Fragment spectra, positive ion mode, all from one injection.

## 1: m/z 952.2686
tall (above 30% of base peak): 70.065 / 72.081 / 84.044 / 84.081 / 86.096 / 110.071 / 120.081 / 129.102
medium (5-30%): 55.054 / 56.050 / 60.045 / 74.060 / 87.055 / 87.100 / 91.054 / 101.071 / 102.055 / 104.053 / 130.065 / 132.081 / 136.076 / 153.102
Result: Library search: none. Formula: undetermined. Fragments with one fitting formula: 153.102 C8H13N2O+, 136.076 C8H10NO+, 132.081 C9H10N+, 130.065 C9H8N+, 129.102 C6H13N2O+, 120.081 C8H10N+, 110.071 C5H8N3+, 102.055 C4H8NO2+, 101.071 C4H9N2O+, 91.054 C7H7+, 87.055 C3H7N2O+, 86.096 C5H12N+, 84.081 C5H10N+, 84.044 C4H6NO+, 74.060 C3H8NO+, 72.081 C4H10N+, 70.065 C4H8N+, 60.045 C2H6NO+, 56.050 C3H6N+, 55.054 C4H7+. Commonly read as 136.076 (tyrosine immonium), 120.081 (phenylalanine immonium), 110.071 (histidine immonium), though other structures fit. Elutes at 308 s.

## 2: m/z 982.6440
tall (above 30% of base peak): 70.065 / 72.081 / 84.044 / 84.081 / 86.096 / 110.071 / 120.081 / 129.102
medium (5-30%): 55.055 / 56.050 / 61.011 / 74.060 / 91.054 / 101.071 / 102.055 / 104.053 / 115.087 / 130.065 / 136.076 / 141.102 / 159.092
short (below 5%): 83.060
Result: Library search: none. Formula: undetermined. Fragments with one fitting formula: 159.092 C10H11N2+, 141.102 C7H13N2O+, 136.076 C8H10NO+, 130.065 C9H8N+, 129.102 C6H13N2O+, 120.081 C8H10N+, 115.087 C5H11N2O+, 110.071 C5H8N3+, 102.055 C4H8NO2+, 101.071 C4H9N2O+, 91.054 C7H7+, 86.096 C5H12N+, 84.081 C5H10N+, 84.044 C4H6NO+, 74.060 C3H8NO+, 72.081 C4H10N+, 70.065 C4H8N+, 56.050 C3H6N+, 55.055 C4H7+. Commonly read as 136.076 (tyrosine immonium), 120.081 (phenylalanine immonium), 110.071 (histidine immonium), though other structures fit. Elutes at 304 s.

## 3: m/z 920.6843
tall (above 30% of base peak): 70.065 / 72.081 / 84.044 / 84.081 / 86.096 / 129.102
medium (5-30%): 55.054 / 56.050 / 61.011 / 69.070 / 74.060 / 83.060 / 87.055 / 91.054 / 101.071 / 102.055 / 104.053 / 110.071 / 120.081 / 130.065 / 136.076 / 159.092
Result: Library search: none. Formula: undetermined. Fragments with one fitting formula: 159.092 C10H11N2+, 136.076 C8H10NO+, 130.065 C9H8N+, 129.102 C6H13N2O+, 120.081 C8H10N+, 110.071 C5H8N3+, 102.055 C4H8NO2+, 101.071 C4H9N2O+, 91.054 C7H7+, 87.055 C3H7N2O+, 86.096 C5H12N+, 84.081 C5H10N+, 84.044 C4H6NO+, 83.060 C4H7N2+, 74.060 C3H8NO+, 72.081 C4H10N+, 70.065 C4H8N+, 69.070 C5H9+, 56.050 C3H6N+, 55.054 C4H7+. Commonly read as 136.076 (tyrosine immonium), 120.081 (phenylalanine immonium), 110.071 (histidine immonium), though other structures fit. Elutes at 308 s.

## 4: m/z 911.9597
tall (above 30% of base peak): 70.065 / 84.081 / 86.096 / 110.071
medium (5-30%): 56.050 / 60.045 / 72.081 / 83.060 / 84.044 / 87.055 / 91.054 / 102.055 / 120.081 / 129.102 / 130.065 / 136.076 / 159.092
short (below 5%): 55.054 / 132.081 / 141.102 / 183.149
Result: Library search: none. Formula: undetermined. Fragments with one fitting formula: 159.092 C10H11N2+, 136.076 C8H10NO+, 130.065 C9H8N+, 129.102 C6H13N2O+, 120.081 C8H10N+, 110.071 C5H8N3+, 102.055 C4H8NO2+, 91.054 C7H7+, 87.055 C3H7N2O+, 86.096 C5H12N+, 84.081 C5H10N+, 84.044 C4H6NO+, 83.060 C4H7N2+, 72.081 C4H10N+, 70.065 C4H8N+, 60.045 C2H6NO+, 56.050 C3H6N+. Commonly read as 136.076 (tyrosine immonium), 110.071 (histidine immonium), 86.096 (leucine or isoleucine immonium), though other structures fit. Elutes at 303 s.

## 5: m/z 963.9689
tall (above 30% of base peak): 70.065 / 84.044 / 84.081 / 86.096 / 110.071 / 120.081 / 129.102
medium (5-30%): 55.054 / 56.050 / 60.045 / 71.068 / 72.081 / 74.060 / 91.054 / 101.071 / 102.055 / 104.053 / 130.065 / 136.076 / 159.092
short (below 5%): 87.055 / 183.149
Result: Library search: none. Formula: undetermined. Fragments with one fitting formula: 159.092 C10H11N2+, 136.076 C8H10NO+, 130.065 C9H8N+, 129.102 C6H13N2O+, 120.081 C8H10N+, 110.071 C5H8N3+, 102.055 C4H8NO2+, 101.071 C4H9N2O+, 91.054 C7H7+, 86.096 C5H12N+, 84.081 C5H10N+, 84.044 C4H6NO+, 74.060 C3H8NO+, 72.081 C4H10N+, 70.065 C4H8N+, 60.045 C2H6NO+, 56.050 C3H6N+, 55.054 C4H7+. Commonly read as 136.076 (tyrosine immonium), 120.081 (phenylalanine immonium), 110.071 (histidine immonium), though other structures fit. Elutes at 303 s.

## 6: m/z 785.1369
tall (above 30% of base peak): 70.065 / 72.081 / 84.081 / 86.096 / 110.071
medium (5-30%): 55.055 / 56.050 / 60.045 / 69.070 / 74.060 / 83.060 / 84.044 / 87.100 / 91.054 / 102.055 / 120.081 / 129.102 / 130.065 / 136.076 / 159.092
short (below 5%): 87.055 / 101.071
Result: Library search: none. Formula: undetermined. Fragments with one fitting formula: 159.092 C10H11N2+, 136.076 C8H10NO+, 130.065 C9H8N+, 129.102 C6H13N2O+, 120.081 C8H10N+, 110.071 C5H8N3+, 102.055 C4H8NO2+, 91.054 C7H7+, 86.096 C5H12N+, 84.081 C5H10N+, 84.044 C4H6NO+, 83.060 C4H7N2+, 74.060 C3H8NO+, 72.081 C4H10N+, 70.065 C4H8N+, 69.070 C5H9+, 60.045 C2H6NO+, 56.050 C3H6N+, 55.055 C4H7+. Commonly read as 136.076 (tyrosine immonium), 120.081 (phenylalanine immonium), 110.071 (histidine immonium), though other structures fit. Elutes at 304 s.

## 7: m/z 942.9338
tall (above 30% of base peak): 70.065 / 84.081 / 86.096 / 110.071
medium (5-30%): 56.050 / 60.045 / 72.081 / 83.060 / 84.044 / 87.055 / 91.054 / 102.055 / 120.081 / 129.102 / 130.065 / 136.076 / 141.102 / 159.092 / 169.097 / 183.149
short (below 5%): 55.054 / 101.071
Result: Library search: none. Formula: undetermined. Fragments with one fitting formula: 169.097 C8H13N2O2+, 159.092 C10H11N2+, 141.102 C7H13N2O+, 136.076 C8H10NO+, 130.065 C9H8N+, 129.102 C6H13N2O+, 120.081 C8H10N+, 110.071 C5H8N3+, 102.055 C4H8NO2+, 91.054 C7H7+, 87.055 C3H7N2O+, 86.096 C5H12N+, 84.081 C5H10N+, 84.044 C4H6NO+, 83.060 C4H7N2+, 72.081 C4H10N+, 70.065 C4H8N+, 60.045 C2H6NO+, 56.050 C3H6N+. Commonly read as 136.076 (tyrosine immonium), 120.081 (phenylalanine immonium), 110.071 (histidine immonium), though other structures fit. Elutes at 303 s.

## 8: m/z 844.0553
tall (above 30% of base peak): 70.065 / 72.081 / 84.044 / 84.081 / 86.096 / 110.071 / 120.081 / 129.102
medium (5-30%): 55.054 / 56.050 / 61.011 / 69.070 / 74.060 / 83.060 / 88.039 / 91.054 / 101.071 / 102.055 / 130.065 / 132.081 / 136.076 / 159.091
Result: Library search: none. Formula: undetermined. Fragments with one fitting formula: 159.091 C10H11N2+, 136.076 C8H10NO+, 132.081 C9H10N+, 130.065 C9H8N+, 129.102 C6H13N2O+, 120.081 C8H10N+, 110.071 C5H8N3+, 102.055 C4H8NO2+, 101.071 C4H9N2O+, 91.054 C7H7+, 88.039 C3H6NO2+, 86.096 C5H12N+, 84.081 C5H10N+, 84.044 C4H6NO+, 83.060 C4H7N2+, 74.060 C3H8NO+, 72.081 C4H10N+, 70.065 C4H8N+, 69.070 C5H9+, 56.050 C3H6N+, 55.054 C4H7+. Commonly read as 136.076 (tyrosine immonium), 120.081 (phenylalanine immonium), 110.071 (histidine immonium), though other structures fit. Elutes at 305 s.

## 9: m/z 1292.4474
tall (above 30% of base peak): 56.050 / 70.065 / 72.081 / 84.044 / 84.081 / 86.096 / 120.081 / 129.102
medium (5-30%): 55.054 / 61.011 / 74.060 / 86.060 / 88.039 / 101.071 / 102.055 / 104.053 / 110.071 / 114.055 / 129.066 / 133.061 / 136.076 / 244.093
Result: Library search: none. Formula: undetermined. Fragments with one fitting formula: 136.076 C8H10NO+, 129.102 C6H13N2O+, 129.066 C5H9N2O2+, 120.081 C8H10N+, 114.055 C5H8NO2+, 110.071 C5H8N3+, 102.055 C4H8NO2+, 101.071 C4H9N2O+, 88.039 C3H6NO2+, 86.096 C5H12N+, 86.060 C4H8NO+, 84.081 C5H10N+, 84.044 C4H6NO+, 74.060 C3H8NO+, 72.081 C4H10N+, 70.065 C4H8N+, 56.050 C3H6N+, 55.054 C4H7+. Commonly read as 136.076 (tyrosine immonium), 120.081 (phenylalanine immonium), 110.071 (histidine immonium), though other structures fit. Elutes at 309 s.

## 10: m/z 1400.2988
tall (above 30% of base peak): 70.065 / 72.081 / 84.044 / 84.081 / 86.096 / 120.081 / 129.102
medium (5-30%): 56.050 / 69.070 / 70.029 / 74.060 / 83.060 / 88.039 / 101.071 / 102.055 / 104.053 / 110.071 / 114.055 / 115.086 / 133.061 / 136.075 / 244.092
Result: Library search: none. Formula: undetermined. Fragments with one fitting formula: 136.075 C8H10NO+, 129.102 C6H13N2O+, 120.081 C8H10N+, 115.086 C5H11N2O+, 114.055 C5H8NO2+, 110.071 C5H8N3+, 102.055 C4H8NO2+, 101.071 C4H9N2O+, 88.039 C3H6NO2+, 86.096 C5H12N+, 84.081 C5H10N+, 84.044 C4H6NO+, 83.060 C4H7N2+, 74.060 C3H8NO+, 72.081 C4H10N+, 70.065 C4H8N+, 70.029 C3H4NO+, 69.070 C5H9+, 56.050 C3H6N+. Commonly read as 136.075 (tyrosine immonium), 120.081 (phenylalanine immonium), 110.071 (histidine immonium), though other structures fit. Elutes at 308 s.

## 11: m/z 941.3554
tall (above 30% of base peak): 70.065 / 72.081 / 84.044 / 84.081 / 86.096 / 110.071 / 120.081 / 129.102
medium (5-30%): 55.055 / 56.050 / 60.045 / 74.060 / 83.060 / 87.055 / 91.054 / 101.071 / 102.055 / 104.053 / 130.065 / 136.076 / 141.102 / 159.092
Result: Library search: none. Formula: undetermined. Fragments with one fitting formula: 159.092 C10H11N2+, 141.102 C7H13N2O+, 136.076 C8H10NO+, 130.065 C9H8N+, 129.102 C6H13N2O+, 120.081 C8H10N+, 110.071 C5H8N3+, 102.055 C4H8NO2+, 101.071 C4H9N2O+, 91.054 C7H7+, 87.055 C3H7N2O+, 86.096 C5H12N+, 84.081 C5H10N+, 84.044 C4H6NO+, 83.060 C4H7N2+, 74.060 C3H8NO+, 72.081 C4H10N+, 70.065 C4H8N+, 60.045 C2H6NO+, 56.050 C3H6N+, 55.055 C4H7+. Commonly read as 136.076 (tyrosine immonium), 120.081 (phenylalanine immonium), 110.071 (histidine immonium), though other structures fit. Elutes at 304 s.

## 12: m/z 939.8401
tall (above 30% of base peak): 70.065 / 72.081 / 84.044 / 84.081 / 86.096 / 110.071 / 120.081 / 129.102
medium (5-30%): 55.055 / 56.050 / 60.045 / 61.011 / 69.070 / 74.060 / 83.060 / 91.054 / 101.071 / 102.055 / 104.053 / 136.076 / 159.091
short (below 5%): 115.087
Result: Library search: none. Formula: undetermined. Fragments with one fitting formula: 159.091 C10H11N2+, 136.076 C8H10NO+, 129.102 C6H13N2O+, 120.081 C8H10N+, 110.071 C5H8N3+, 102.055 C4H8NO2+, 101.071 C4H9N2O+, 91.054 C7H7+, 86.096 C5H12N+, 84.081 C5H10N+, 84.044 C4H6NO+, 83.060 C4H7N2+, 74.060 C3H8NO+, 72.081 C4H10N+, 70.065 C4H8N+, 69.070 C5H9+, 60.045 C2H6NO+, 56.050 C3H6N+, 55.055 C4H7+. Commonly read as 136.076 (tyrosine immonium), 120.081 (phenylalanine immonium), 110.071 (histidine immonium), though other structures fit. Elutes at 304 s.

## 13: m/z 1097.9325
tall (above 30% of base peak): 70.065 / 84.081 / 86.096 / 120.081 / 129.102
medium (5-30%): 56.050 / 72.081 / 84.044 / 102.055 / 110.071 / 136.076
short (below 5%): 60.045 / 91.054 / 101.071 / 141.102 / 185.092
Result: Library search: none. Formula: undetermined. Fragments with one fitting formula: 136.076 C8H10NO+, 129.102 C6H13N2O+, 120.081 C8H10N+, 110.071 C5H8N3+, 102.055 C4H8NO2+, 86.096 C5H12N+, 84.081 C5H10N+, 84.044 C4H6NO+, 72.081 C4H10N+, 70.065 C4H8N+, 56.050 C3H6N+. Commonly read as 120.081 (phenylalanine immonium), 86.096 (leucine or isoleucine immonium), 84.081 (lysine or pipecolate immonium), though other structures fit. Elutes at 308 s.

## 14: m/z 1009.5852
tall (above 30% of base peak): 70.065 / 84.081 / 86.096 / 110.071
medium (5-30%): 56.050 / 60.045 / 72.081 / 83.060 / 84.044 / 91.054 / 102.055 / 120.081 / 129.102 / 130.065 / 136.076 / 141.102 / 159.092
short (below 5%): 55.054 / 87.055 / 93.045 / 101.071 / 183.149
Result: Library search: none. Formula: undetermined. Fragments with one fitting formula: 159.092 C10H11N2+, 141.102 C7H13N2O+, 136.076 C8H10NO+, 130.065 C9H8N+, 129.102 C6H13N2O+, 120.081 C8H10N+, 110.071 C5H8N3+, 102.055 C4H8NO2+, 91.054 C7H7+, 86.096 C5H12N+, 84.081 C5H10N+, 84.044 C4H6NO+, 83.060 C4H7N2+, 72.081 C4H10N+, 70.065 C4H8N+, 60.045 C2H6NO+, 56.050 C3H6N+. Commonly read as 136.076 (tyrosine immonium), 110.071 (histidine immonium), 86.096 (leucine or isoleucine immonium), though other structures fit. Elutes at 302 s.

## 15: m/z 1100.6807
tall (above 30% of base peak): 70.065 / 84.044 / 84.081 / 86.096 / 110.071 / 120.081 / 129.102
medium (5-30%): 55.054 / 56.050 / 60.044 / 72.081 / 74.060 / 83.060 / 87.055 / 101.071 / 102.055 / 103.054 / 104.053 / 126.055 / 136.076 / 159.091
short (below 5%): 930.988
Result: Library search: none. Formula: undetermined. Fragments with one fitting formula: 159.091 C10H11N2+, 136.076 C8H10NO+, 129.102 C6H13N2O+, 126.055 C6H8NO2+, 120.081 C8H10N+, 110.071 C5H8N3+, 103.054 C8H7+, 102.055 C4H8NO2+, 101.071 C4H9N2O+, 87.055 C3H7N2O+, 86.096 C5H12N+, 84.081 C5H10N+, 84.044 C4H6NO+, 83.060 C4H7N2+, 74.060 C3H8NO+, 72.081 C4H10N+, 70.065 C4H8N+, 60.044 C2H6NO+, 56.050 C3H6N+, 55.054 C4H7+. Commonly read as 136.076 (tyrosine immonium), 120.081 (phenylalanine immonium), 110.071 (histidine immonium), though other structures fit. Elutes at 308 s.

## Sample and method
Organism or sample type: Mus musculus
Acquired on: Q Exactive
Project: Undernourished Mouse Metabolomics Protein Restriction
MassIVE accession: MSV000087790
